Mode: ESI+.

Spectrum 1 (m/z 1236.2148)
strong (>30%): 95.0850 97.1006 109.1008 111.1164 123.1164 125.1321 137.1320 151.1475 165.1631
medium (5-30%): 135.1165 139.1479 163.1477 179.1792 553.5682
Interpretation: By mass alone: 165.1631 C12H21+, 163.1477 C12H19+, 151.1475 C11H19+, 139.1479 C10H19+, 137.1320 C10H17+, 135.1165 C10H15+, 125.1321 C9H17+, 123.1164 C9H15+, 111.1164 C8H15+, 109.1008 C8H13+, 97.1006 C7H13+, 95.0850 C7H11+. Formula: undetermined. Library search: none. Elutes at 1829 s.

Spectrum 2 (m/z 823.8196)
strong (>30%): 95.0847 [C7H11+] 109.1003 [C8H13+] 111.1170 [C8H15+] 123.1164 [C9H15+] 137.1320 [C10H17+] 290.2831 [C20H36N+] 291.2882 304.2989 [C21H38N+] 305.3011
medium (5-30%): 135.1165 [C10H15+] 143.0710 618.5671 723.3704 728.9293
Interpretation: Tentative composition C52H107N2O4+. This scan alone may not settle the call. Confidence 0.76. Elutes at 1800 s.

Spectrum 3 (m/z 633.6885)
strong (>30%): 97.1006 [C7H13+] 111.1163 [C8H15+]
medium (5-30%): 95.0849 [C7H11+] 109.1007 [C8H13+] 125.1319 [C9H17+] 326.3770 327.3802 409.4391 [C28H57O+] 423.4548 [C29H59O+] 437.4700 [C30H61O+]
weak (<5%): 113.1319 123.1167 139.1477 [C10H19+] 451.4843
Interpretation: C44H89O+; most likely C44H88O as [M+H]+. No structure assigned. Confidence 0.86. Elutes at 1811 s.
Ranked candidates for C44H88O [M+H]+: 2-dotetracontyloxirane, CCCCCCCCCCCCCCCCCCCCCCCCCCCCCCCCCCCCCCCCCCC1CO1: 0.04; tetratetracontan-22-one, CCCCCCCCCCCCCCCCCCCCCCC(=O)CCCCCCCCCCCCCCCCCCCCC: 0.04; other: 0.92

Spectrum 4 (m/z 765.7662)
strong (>30%): 537.5231 [C35H69O3+]
medium (5-30%): 97.1008 [C7H13+] 109.1009 [C8H13+] 148.8421 181.8827 221.2758 260.2679 327.2895 [C20H39O3+] 486.8642 561.5040 610.1399 730.2468 737.6810
Interpretation: Tentative composition C50H101O4+. Confidence 0.65. Elutes at 1795 s.

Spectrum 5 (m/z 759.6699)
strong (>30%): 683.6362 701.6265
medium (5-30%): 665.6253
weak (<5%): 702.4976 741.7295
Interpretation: Formula candidates: C46H95O3S2+ (82% of fragment height). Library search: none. Elutes at 1798 s.

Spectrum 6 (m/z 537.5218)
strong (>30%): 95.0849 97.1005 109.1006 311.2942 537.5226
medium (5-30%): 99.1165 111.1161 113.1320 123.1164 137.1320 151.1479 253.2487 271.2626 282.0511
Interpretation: Formula candidates: C35H69O3+ (73% of fragment height). The first would be C35H68O3 as [M+H]+. Assuming C35H69O3+: fragment formulas: 311.2942 C20H39O2+, 271.2626 C17H35O2+, 151.1479 C11H19+, 137.1320 C10H17+, 123.1164 C9H15+, 113.1320 C8H17+, 111.1161 C8H15+, 109.1006 C8H13+, 99.1165 C7H15+, 97.1005 C7H13+, 95.0849 C7H11+. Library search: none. Elutes at 1792 s.

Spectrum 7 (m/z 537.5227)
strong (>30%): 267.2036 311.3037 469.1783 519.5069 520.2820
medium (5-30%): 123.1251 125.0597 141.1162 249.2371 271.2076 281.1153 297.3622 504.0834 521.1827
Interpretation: By mass alone: 125.0597 C7H9O2+. Formula: undetermined. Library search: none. Elutes at 1811 s.

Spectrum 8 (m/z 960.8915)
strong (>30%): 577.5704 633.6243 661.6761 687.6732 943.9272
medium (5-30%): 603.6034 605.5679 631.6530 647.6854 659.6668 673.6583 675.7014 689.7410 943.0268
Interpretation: Tentative composition C61H118NO6+. This scan alone may not settle the call. Elutes at 1820 s.

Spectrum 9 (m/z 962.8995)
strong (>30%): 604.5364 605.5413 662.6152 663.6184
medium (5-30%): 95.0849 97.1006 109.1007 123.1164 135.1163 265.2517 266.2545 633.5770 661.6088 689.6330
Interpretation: Tentative composition C61H118NO6+. What was isolated is the M+2 isotope of that ion. Elutes at 1830 s.

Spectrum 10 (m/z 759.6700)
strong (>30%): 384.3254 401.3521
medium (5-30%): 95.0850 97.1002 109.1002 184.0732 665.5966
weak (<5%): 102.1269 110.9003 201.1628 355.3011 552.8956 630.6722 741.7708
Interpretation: By mass alone: 109.1002 C8H13+, 97.1002 C7H13+, 95.0850 C7H11+. Formula candidates: C44H92N2O5P+ (76% of fragment height). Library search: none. Elutes at 1824 s.

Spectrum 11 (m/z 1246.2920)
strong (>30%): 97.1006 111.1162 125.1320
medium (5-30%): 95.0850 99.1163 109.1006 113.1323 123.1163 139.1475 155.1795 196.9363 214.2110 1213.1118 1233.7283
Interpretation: By mass alone: 155.1795 C11H23+, 139.1475 C10H19+, 125.1320 C9H17+, 123.1163 C9H15+, 113.1323 C8H17+, 111.1162 C8H15+, 109.1006 C8H13+, 99.1163 C7H15+, 97.1006 C7H13+, 95.0850 C7H11+. Formula: undetermined. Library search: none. Elutes at 1792 s.

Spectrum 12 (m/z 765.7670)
strong (>30%): 102.1279 327.2878 [C20H39O3+] 537.5203 [C35H69O3+]
medium (5-30%): 95.0847 [C7H11+] 97.1008 [C7H13+] 109.1002 [C8H13+] 185.8415 185.9637 189.1475 [C10H21O3+] 223.7927 335.7075 386.7899 409.4976 460.7844
Interpretation: Tentative composition C50H101O4+. Confidence 0.71. Elutes at 1804 s.

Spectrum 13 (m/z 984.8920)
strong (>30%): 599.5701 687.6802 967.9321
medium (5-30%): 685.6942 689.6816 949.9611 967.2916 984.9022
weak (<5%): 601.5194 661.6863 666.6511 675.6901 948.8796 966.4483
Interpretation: Tentative composition C63H118NO6+. Much of the strong signal is not assigned to this ion. Elutes at 1794 s.

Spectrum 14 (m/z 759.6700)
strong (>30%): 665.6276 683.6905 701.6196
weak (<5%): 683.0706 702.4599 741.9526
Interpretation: Formula candidates: C46H87N4O4+ (74% of fragment height). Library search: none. Elutes at 1807 s.

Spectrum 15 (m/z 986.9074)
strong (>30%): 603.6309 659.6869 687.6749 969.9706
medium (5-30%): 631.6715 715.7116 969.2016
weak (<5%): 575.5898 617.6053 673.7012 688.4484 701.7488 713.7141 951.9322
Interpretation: Tentative composition C63H120NO6+. Elutes at 1816 s.

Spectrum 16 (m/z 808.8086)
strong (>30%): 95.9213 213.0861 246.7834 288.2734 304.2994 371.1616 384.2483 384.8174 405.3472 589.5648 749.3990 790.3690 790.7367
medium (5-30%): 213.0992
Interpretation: Tentative composition C52H106NO4+. This scan alone may not settle the call. Elutes at 1805 s.

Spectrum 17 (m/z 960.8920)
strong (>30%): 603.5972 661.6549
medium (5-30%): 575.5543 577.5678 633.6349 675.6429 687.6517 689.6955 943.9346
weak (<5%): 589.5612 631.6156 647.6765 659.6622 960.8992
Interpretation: Tentative composition C61H118NO6+. This scan alone may not settle the call. Elutes at 1829 s.

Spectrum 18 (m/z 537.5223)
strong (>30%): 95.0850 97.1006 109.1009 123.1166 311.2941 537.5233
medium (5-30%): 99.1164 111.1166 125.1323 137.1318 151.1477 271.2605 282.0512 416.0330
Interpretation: Formula candidates: C35H69O3+ (71% of fragment height). The first would be C35H68O3 as [M+H]+. Assuming C35H69O3+: main product ions: 311.2941 C20H39O2+, 151.1477 C11H19+, 137.1318 C10H17+, 125.1323 C9H17+, 123.1166 C9H15+, 111.1166 C8H15+, 109.1009 C8H13+, 99.1164 C7H15+, 97.1006 C7H13+, 95.0850 C7H11+. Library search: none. Elutes at 1820 s.

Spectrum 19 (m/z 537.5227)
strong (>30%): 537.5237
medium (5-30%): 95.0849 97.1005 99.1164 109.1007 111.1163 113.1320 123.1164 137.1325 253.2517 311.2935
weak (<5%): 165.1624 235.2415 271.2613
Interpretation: Formula candidates: C35H69O3+ (74% of fragment height). The first would be C35H68O3 as [M+H]+. Assuming C35H69O3+: fragment formulas: 311.2935 C20H39O2+, 271.2613 C17H35O2+, 253.2517 C17H33O+, 235.2415 C17H31+, 165.1624 C12H21+, 137.1325 C10H17+, 123.1164 C9H15+, 113.1320 C8H17+, 111.1163 C8H15+, 109.1007 C8H13+, 99.1164 C7H15+, 97.1005 C7H13+, 95.0849 C7H11+. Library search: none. Elutes at 1811 s.

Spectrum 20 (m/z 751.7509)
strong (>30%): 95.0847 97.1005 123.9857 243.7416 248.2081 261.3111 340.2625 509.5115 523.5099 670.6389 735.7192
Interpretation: Tentative composition C49H99O4+. Elutes at 1790 s.

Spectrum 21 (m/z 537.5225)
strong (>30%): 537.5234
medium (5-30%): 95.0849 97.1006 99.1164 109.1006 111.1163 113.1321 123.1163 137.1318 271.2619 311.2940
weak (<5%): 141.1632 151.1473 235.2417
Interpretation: Formula candidates: C35H69O3+ (88% of fragment height). The first would be C35H68O3 as [M+H]+. Assuming C35H69O3+: assigned ions: 311.2940 C20H39O2+, 271.2619 C17H35O2+, 235.2417 C17H31+, 151.1473 C11H19+, 141.1632 C10H21+, 137.1318 C10H17+, 123.1163 C9H15+, 113.1321 C8H17+, 111.1163 C8H15+, 109.1006 C8H13+, 99.1164 C7H15+, 97.1006 C7H13+, 95.0849 C7H11+. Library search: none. Elutes at 1831 s.

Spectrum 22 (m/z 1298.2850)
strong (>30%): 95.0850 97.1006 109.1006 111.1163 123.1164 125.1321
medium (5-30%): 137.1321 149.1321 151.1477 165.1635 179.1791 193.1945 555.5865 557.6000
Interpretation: By mass alone: 165.1635 C12H21+, 151.1477 C11H19+, 149.1321 C11H17+, 137.1321 C10H17+, 125.1321 C9H17+, 123.1164 C9H15+, 111.1163 C8H15+, 109.1006 C8H13+, 97.1006 C7H13+, 95.0850 C7H11+. Formula: undetermined. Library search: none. Elutes at 1796 s.

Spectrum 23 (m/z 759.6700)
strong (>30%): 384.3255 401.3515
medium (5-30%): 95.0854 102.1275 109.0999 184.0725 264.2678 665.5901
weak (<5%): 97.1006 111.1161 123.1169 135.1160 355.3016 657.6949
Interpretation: By mass alone: 102.1275 C6H16N+, 95.0854 C7H11+. Formula candidates: C46H87N4O4+ (77% of fragment height). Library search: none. Elutes at 1806 s.

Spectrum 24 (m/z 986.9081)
strong (>30%): 601.5775 [C40H75NO2+•] 687.6646 [C46H87O3+] 689.6795 [C46H89O3+] 969.9371
medium (5-30%): 603.5733 659.6362 715.7181 951.9127 969.0837
weak (<5%): 629.6583 [C44H85O+] 661.5809 673.7713 675.7234 713.6811
Interpretation: The ion is C63H120NO6+. This scan alone may not settle the call. Confidence 0.90. Elutes at 1833 s.

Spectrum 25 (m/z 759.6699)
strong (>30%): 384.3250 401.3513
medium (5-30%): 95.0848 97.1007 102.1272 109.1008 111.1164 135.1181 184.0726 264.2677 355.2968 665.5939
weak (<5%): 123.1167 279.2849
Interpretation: By mass alone: 111.1164 C8H15+, 109.1008 C8H13+, 102.1272 C6H16N+, 97.1007 C7H13+, 95.0848 C7H11+. Formula: undetermined. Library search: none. Elutes at 1798 s.

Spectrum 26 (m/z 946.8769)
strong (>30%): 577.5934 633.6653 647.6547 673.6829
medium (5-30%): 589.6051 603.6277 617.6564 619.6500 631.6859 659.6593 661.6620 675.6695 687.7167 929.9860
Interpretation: Tentative composition C60H116NO6+. Elutes at 1800 s.

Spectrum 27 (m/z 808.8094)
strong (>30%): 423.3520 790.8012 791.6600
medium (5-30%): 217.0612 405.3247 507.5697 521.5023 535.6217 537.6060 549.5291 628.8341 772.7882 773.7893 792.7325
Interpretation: Probably Cer 52:0;O3, C52H105NO4, as [M+H]+. Elutes at 1822 s.

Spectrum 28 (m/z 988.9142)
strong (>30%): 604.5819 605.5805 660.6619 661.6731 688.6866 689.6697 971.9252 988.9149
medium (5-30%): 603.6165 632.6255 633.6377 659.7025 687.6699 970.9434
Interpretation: Tentative composition C63H120NO6+. What was isolated is the M+2 isotope of that ion. Elutes at 1821 s.

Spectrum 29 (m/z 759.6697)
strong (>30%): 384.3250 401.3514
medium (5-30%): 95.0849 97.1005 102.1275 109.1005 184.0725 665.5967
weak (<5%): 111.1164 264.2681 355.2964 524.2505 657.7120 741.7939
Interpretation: By mass alone: 109.1005 C8H13+, 102.1275 C6H16N+, 97.1005 C7H13+, 95.0849 C7H11+. Formula: undetermined. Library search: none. Elutes at 1815 s.

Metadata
Source given for the study: soil microbial community
Instrument: LTQ Orbitrap Velos Pro
Method: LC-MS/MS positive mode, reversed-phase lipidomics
Treatment: dry soil, no rewetting
Material: arid grassland soil
Time: 0 min after wet-up
Data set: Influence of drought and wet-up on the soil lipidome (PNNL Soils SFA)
Keywords: soil lipidomics, drought, wet-up
